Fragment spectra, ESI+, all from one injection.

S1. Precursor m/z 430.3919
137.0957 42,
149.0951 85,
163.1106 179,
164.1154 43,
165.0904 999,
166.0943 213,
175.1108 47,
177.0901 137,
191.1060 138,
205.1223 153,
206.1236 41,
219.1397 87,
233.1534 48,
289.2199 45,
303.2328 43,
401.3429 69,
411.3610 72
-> Tentative formulas, best first: C25H52NO4+ (60% of fragment height). Assuming C25H52NO4+: fragments: 175.1108 C12H15O+, 165.0904 C10H13O2+, 163.1106 C11H15O+, 149.0951 C10H13O+, 137.0957 C9H13O+. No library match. It comes off at 5.5 min.

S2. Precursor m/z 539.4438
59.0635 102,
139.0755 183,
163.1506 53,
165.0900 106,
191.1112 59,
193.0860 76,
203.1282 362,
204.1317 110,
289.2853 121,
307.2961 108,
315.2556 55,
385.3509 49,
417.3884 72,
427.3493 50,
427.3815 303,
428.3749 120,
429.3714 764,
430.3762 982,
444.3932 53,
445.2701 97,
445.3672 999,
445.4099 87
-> Tentative formulas, best first: C31H59N2O5+ (73% of fragment height). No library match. It comes off at 5.5 min.

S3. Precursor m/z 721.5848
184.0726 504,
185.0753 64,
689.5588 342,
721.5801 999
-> Best ion formula, uncertain: C39H82N2O7P+. It comes off at 5.5 min.
Annotated peaks: 184.0726: C5H15NO4P+; 689.5588: C38H78N2O6P+ loss of CH4O; 721.5801: precursor

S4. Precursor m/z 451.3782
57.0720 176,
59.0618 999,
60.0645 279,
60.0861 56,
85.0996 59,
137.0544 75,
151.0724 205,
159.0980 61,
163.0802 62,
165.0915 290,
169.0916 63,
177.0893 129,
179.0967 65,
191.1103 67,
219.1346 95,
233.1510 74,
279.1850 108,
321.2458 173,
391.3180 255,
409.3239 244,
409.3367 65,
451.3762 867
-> Low-mass fragments fit 165.0915 C10H13O2+. Formula: undetermined. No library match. It comes off at 5.5 min.

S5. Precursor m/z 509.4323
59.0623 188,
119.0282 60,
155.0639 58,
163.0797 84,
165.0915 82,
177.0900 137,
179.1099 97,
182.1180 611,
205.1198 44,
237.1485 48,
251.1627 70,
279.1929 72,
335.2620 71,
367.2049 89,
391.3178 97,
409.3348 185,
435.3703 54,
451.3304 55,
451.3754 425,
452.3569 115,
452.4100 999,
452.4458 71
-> Best ion formula, uncertain: C30H57N2O4+. It comes off at 5.5 min.
Annotated peaks: 165.0915: C10H13O2+; 177.0900: C11H13O2+; 182.1180: C10H16NO2+; 237.1485: C14H21O3+; 251.1627: C15H23O3+; 391.3178: C25H43O3+; 409.3348: C28H43NO+•; 451.3754: C28H51O4+ loss of C2H6N2; 452.4100: C28H54NO3+ loss of C2H3NO

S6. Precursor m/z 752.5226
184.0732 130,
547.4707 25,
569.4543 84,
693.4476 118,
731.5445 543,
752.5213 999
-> Best ion formula, uncertain: C40H76NNaO8P+. This ion alone may not settle the call. It comes off at 5.5 min.

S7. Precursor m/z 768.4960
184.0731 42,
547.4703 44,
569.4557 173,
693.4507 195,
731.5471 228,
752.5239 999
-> Best ion formula, uncertain: C40H76KNO8P+. This ion alone may not settle the call. Much of the strong signal is not assigned to this ion. It comes off at 5.5 min.

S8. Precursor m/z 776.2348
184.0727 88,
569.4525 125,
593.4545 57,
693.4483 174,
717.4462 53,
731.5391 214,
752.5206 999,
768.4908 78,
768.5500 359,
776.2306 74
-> Likely siloxane background ion. A better scan would help confirm this. It comes off at 5.5 min.

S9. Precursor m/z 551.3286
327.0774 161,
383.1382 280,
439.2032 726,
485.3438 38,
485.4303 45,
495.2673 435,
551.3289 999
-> Tentatively bis(2,4-ditert-butylphenyl) phenyl phosphate, CC(C)(C)c1ccc(OP(=O)(Oc2ccccc2)Oc2ccc(C(C)(C)C)cc2C(C)(C)C)c(C(C)(C)C)c1 (C34H47O4P, [M+H]+). It comes off at 5.6 min.
Annotated peaks: 327.0774: C18H16O4P+; 383.1382: C22H24O4P+; 439.2032: C26H32O4P+; 495.2673: C30H40O4P+ loss of C4H8; 551.3289: precursor
Possible structures for C34H47O4P [M+H]+ (probability): bis(2,4-ditert-butylphenyl) phenyl phosphate, CC(C)(C)c1ccc(OP(=O)(Oc2ccccc2)Oc2ccc(C(C)(C)C)cc2C(C)(C)C)c(C(C)(C)C)c1 0.55; something else 0.45

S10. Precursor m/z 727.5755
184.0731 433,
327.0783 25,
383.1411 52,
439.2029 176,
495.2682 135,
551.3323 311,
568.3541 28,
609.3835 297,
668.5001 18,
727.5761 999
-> Ion C41H80N2O6P+, likely [M+H]+ of C41H79N2O6P; structure open. It comes off at 5.6 min.

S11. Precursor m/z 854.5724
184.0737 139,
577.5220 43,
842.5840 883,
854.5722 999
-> Best ion formula, uncertain: C50H81NO8P+. It comes off at 5.6 min.

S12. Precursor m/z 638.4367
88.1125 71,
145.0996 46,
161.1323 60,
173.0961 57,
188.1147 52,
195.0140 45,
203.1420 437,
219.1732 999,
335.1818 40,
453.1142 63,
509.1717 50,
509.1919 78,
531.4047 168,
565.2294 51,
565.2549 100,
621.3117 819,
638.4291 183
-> Low-mass fragments fit 161.1323 C12H17+, 88.1125 C5H14N+. Formula: undetermined. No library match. It comes off at 5.6 min.

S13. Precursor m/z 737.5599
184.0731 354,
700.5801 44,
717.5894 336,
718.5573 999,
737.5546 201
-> The ion is C40H79N2NaO6P+. This ion alone may not settle the call. Much of the strong signal is not assigned to this ion. It comes off at 5.7 min.

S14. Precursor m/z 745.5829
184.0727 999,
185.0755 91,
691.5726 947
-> Tentative formulas, best first: C41H82N2O7P+ (86% of fragment height). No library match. It comes off at 5.7 min.

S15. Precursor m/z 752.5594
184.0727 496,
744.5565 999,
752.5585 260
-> Best ion formula, uncertain: C43H79NO7P+. Much of the strong signal is not assigned to this ion. It comes off at 5.8 min.

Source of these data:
Run type: pooled QC
Method: QTOF positive mode
Data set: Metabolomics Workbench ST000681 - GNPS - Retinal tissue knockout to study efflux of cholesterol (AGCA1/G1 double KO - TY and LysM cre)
